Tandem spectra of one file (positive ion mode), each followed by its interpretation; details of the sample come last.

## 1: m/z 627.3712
Mz 70.065 | rel 100 | annotation C4H8N+
Mz 72.081 | rel 22 | annotation C4H10N+
Mz 84.044 | rel 6 | annotation C4H6NO+
Mz 84.081 | rel 5 | annotation C5H10N+
Mz 86.096 | rel 26 | annotation C5H12N+
Mz 120.081 | rel 8 | annotation C8H10N+
Mz 143.118 | rel 4 | annotation C7H15N2O+
Mz 171.113 | rel 4
Mz 173.128 | rel 6 | annotation C8H17N2O2+
Mz 183.149 | rel 5 | annotation C10H19N2O+
Mz 201.123 | rel 3
Mz 211.143 | rel 3
Mz 217.118 | rel 26 | annotation C9H17N2O4+
Mz 245.113 | rel 8
Mz 270.182 | rel 3
Mz 298.176 | rel 5 | annotation C14H24N3O4+
Mz 383.265 | rel 4
Mz 411.260 | rel 3
Mz 414.309 | rel 4
Mz 427.255 | rel 7 | annotation C20H35N4O6+
Assignment: Tentatively CCC(C)C(NC(=O)C1CCCN1C(=O)C(NC(=O)C1CCCN1C(=O)C(NC(=O)C(N)CO)C(C)CC)C(C)O)C(=O)O or a related isomer (C29H50N6O9, [M+H]+). Elutes at 259 s.

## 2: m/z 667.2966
Mz 70.065 | rel 59 | annotation C4H8N+
Mz 72.081 | rel 18 | annotation C4H10N+
Mz 84.081 | rel 23 | annotation C5H10N+
Mz 86.096 | rel 100 | annotation C5H12N+
Mz 120.080 | rel 16 | annotation C8H10N+
Mz 140.070 | rel 20 | annotation C7H10NO2+
Mz 164.071 | rel 17 | annotation C9H10NO2+
Mz 166.086 | rel 24 | annotation C9H12NO2+
Mz 251.117 | rel 21 | annotation C16H15N2O+
Mz 263.117 | rel 16 | annotation C17H15N2O+
Mz 265.096 | rel 16 | annotation C16H13N2O2+
Mz 265.133 | rel 30 | annotation C17H17N2O+
Mz 279.112 | rel 50 | annotation C17H15N2O2+
Mz 297.123 | rel 21 | annotation C17H17N2O3+
Mz 309.122 | rel 52 | annotation C18H17N2O3+
Mz 310.131 | rel 25 | annotation C18H18N2O3+•
Mz 311.138 | rel 25 | annotation C18H19N2O3+
Mz 337.118 | rel 76 | annotation C19H17N2O4+
Mz 338.126 | rel 33 | annotation C19H18N2O4+•
Mz 339.133 | rel 22 | annotation C19H19N2O4+
Mz 353.112 | rel 32 | annotation C19H17N2O5+
Mz 369.144 | rel 22 | annotation C20H21N2O5+
Mz 452.216 | rel 28 | annotation C25H30N3O5+
Mz 478.197 | rel 26 | annotation C26H28N3O6+
Mz 494.192 | rel 42 | annotation C26H28N3O7+
Mz 510.223 | rel 59 | annotation C27H32N3O7+
Mz 526.217 | rel 15 | annotation C27H32N3O8+
Mz 635.271 | rel 43 | annotation C33H39N4O9+ (CH4O lost)
Assignment: Best ion formula, uncertain: C34H43N4O10+. Elutes at 260 s.

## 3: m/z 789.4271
Mz 56.050 | rel 6 | annotation C3H6N+
Mz 60.056 | rel 5
Mz 61.011 | rel 4 | annotation C2H5S+
Mz 70.065 | rel 37 | annotation C4H8N+
Mz 72.081 | rel 22 | annotation C4H10N+
Mz 84.044 | rel 4
Mz 84.081 | rel 9 | annotation C5H10N+
Mz 86.096 | rel 100 | annotation C5H12N+
Mz 91.063 | rel 4
Mz 98.060 | rel 4 | annotation C5H8NO+
Mz 104.053 | rel 14 | annotation C4H10NS+
Mz 112.087 | rel 5 | annotation C5H10N3+
Mz 114.066 | rel 4 | annotation C4H8N3O+
Mz 115.086 | rel 10 | annotation C5H11N2O+
Mz 116.070 | rel 5 | annotation C5H10NO2+
Mz 129.102 | rel 7 | annotation C6H13N2O+
Mz 146.063 | rel 12 | annotation C6H12NOS+
Mz 158.093 | rel 9 | annotation C6H12N3O2+
Mz 159.113 | rel 6 | annotation C7H15N2O2+
Mz 174.059 | rel 7 | annotation C7H12NO2S+
Mz 175.119 | rel 11 | annotation C6H15N4O2+
Mz 183.114 | rel 8
Mz 187.107 | rel 4
Mz 287.142 | rel 12
Mz 356.162 | rel 9
Mz 789.427 | rel 79 | annotation C33H61N10O10S+ precursor
Assignment: Best ion formula, uncertain: C33H61N10O10S+. Elutes at 261 s.

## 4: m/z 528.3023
Mz 70.065 | rel 100 | annotation C4H8N+
Mz 72.081 | rel 5 | annotation C4H10N+
Mz 84.081 | rel 3
Mz 86.096 | rel 22 | annotation C5H12N+
Mz 91.070 | rel 4
Mz 120.081 | rel 4
Mz 141.102 | rel 20 | annotation C7H13N2O+
Mz 169.097 | rel 15 | annotation C8H13N2O2+
Mz 201.123 | rel 8 | annotation C9H17N2O3+
Mz 203.139 | rel 4 | annotation C9H19N2O3+
Mz 300.191 | rel 41 | annotation C14H26N3O4+
Assignment: C24H42N5O8+; most likely C24H41N5O8 as [M+H]+. No structure assigned. Elutes at 261 s.

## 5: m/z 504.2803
Mz 60.045 | rel 5 | annotation C2H6NO+
Mz 70.065 | rel 28 | annotation C4H8N+
Mz 72.081 | rel 4 | annotation C4H10N+
Mz 83.060 | rel 9 | annotation C4H7N2+
Mz 84.044 | rel 4 | annotation C4H6NO+
Mz 84.081 | rel 7 | annotation C5H10N+
Mz 86.096 | rel 21 | annotation C5H12N+
Mz 110.071 | rel 5 | annotation C5H8N3+
Mz 116.070 | rel 5 | annotation C5H10NO2+
Mz 120.080 | rel 9 | annotation C8H10N+
Mz 132.102 | rel 3 | annotation C6H14NO2+
Mz 148.112 | rel 4 | annotation C10H14N+
Mz 171.076 | rel 8 | annotation C7H11N2O3+
Mz 187.107 | rel 5 | annotation C8H15N2O3+
Mz 204.176 | rel 4
Mz 242.115 | rel 5
Mz 313.239 | rel 4 | annotation C19H29N4+
Mz 314.223 | rel 5 | annotation C19H28N3O+
Mz 328.250 | rel 4 | annotation C19H30N5+
Mz 329.234 | rel 6 | annotation C19H29N4O+
Mz 357.264 | rel 10
Mz 372.275 | rel 9
Mz 374.257 | rel 4 | annotation C22H34N2O3+•
Mz 401.253 | rel 6 | annotation C22H33N4O3+
Mz 416.264 | rel 35 | annotation C22H34N5O3+ (C3H4O3 lost)
Mz 458.274 | rel 6 | annotation C24H36N5O4+ (CH2O2 lost)
Mz 462.270 | rel 8 | annotation C23H36N5O5+ (C2H2O lost)
Mz 504.281 | rel 100 | annotation C25H38N5O6+ precursor
Assignment: Best ion formula, uncertain: C25H38N5O6+. Elutes at 262 s.

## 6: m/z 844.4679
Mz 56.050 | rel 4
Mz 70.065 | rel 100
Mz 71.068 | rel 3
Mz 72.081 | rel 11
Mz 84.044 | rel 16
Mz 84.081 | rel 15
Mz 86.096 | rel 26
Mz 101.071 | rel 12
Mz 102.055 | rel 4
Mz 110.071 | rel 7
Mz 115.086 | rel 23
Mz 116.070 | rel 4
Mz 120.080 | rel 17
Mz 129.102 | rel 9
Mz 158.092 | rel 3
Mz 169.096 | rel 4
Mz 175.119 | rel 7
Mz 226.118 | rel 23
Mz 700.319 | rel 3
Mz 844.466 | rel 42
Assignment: By mass alone: 120.080 C8H10N+, 115.086 C5H11N2O+, 110.071 C5H8N3+, 101.071 C4H9N2O+, 86.096 C5H12N+, 84.081 C5H10N+, 84.044 C4H6NO+, 72.081 C4H10N+, 70.065 C4H8N+. Possible markers: 120.080 (phenylalanine immonium), 86.096 (leucine or isoleucine immonium), 84.081 (lysine or pipecolate immonium). No formula scored well. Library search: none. Elutes at 263 s.

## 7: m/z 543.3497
Mz 55.054 | rel 6 | annotation C4H7+
Mz 70.065 | rel 7 | annotation C4H8N+
Mz 72.081 | rel 100 | annotation C4H10N+
Mz 86.096 | rel 12 | annotation C5H12N+
Mz 115.086 | rel 11 | annotation C5H11N2O+
Mz 132.102 | rel 5 | annotation C6H14NO2+
Mz 143.081 | rel 17 | annotation C6H11N2O2+
Mz 143.118 | rel 9 | annotation C7H15N2O+
Mz 171.113 | rel 9 | annotation C8H15N2O2+
Mz 171.149 | rel 5 | annotation C9H19N2O+
Mz 197.128 | rel 7 | annotation C10H17N2O2+
Mz 203.138 | rel 3
Mz 242.149 | rel 21 | annotation C11H20N3O3+
Mz 302.207 | rel 5 | annotation C14H28N3O4+
Mz 313.186 | rel 8 | annotation C14H25N4O4+
Mz 313.223 | rel 5 | annotation C15H29N4O3+
Mz 341.219 | rel 11 | annotation C16H29N4O4+
Mz 384.259 | rel 5 | annotation C18H34N5O4+
Mz 412.254 | rel 9 | annotation C19H34N5O5+
Assignment: Best ion formula, uncertain: C25H47N6O7+. Elutes at 265 s.
Ranked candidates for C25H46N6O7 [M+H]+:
  CC(C)CC(NC(=O)C(NC(=O)C(C)NC(=O)C(C)NC(=O)C(NC(=O)C(C)N)C(C)C)C(C)C)C(=O)O (in silico), p=0.06
  CC(C)CC(N)C(=O)NC(C)C(=O)NC(C)C(=O)NC(C(=O)NC(CC(C)C)C(=O)NCC(=O)O)C(C)C, p=0.05
  CC(C)CC(NC(=O)C(C)NC(=O)CN)C(=O)NC(CC(C)C)C(=O)NC(C)C(=O)NC(C(=O)O)C(C)C, p=0.04
  not listed, p=0.85

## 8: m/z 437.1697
Mz 70.065 | rel 6 | annotation C4H8N+
Mz 72.081 | rel 91 | annotation C4H10N+
Mz 84.081 | rel 7 | annotation C5H10N+
Mz 86.096 | rel 4
Mz 116.071 | rel 4 | annotation C5H10NO2+
Mz 130.087 | rel 4
Mz 179.070 | rel 4
Mz 225.074 | rel 4
Mz 263.070 | rel 5 | annotation C17H11O3+
Mz 270.864 | rel 4
Mz 290.056 | rel 5
Mz 306.053 | rel 15 | annotation C18H10O5+•
Mz 316.061 | rel 5
Mz 318.050 | rel 7
Mz 320.091 | rel 4
Mz 334.074 | rel 5
Mz 336.063 | rel 6
Mz 346.070 | rel 7
Mz 348.089 | rel 6
Mz 349.071 | rel 16 | annotation C20H13O6+ (C4H12N2 lost)
Mz 366.098 | rel 6 | annotation C20H16NO6+ (C4H9N lost)
Mz 367.081 | rel 6
Mz 378.096 | rel 100 | annotation C21H16NO6+ (C3H9N lost)
Mz 420.144 | rel 91 | annotation C24H22NO6+ (NH3 lost)
Mz 437.170 | rel 99 | annotation C24H25N2O6+ precursor
Assignment: C24H25N2O6+; most likely C24H24N2O6 as [M+H]+. No structure assigned. Elutes at 266 s.

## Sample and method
Species: Mus musculus
Instrument: Q Exactive
Material: cecum
Extract: 70% methanol
Dataset: BAAT knockout mouse metabolome
Keywords: Mouse, bile acid, BAAT
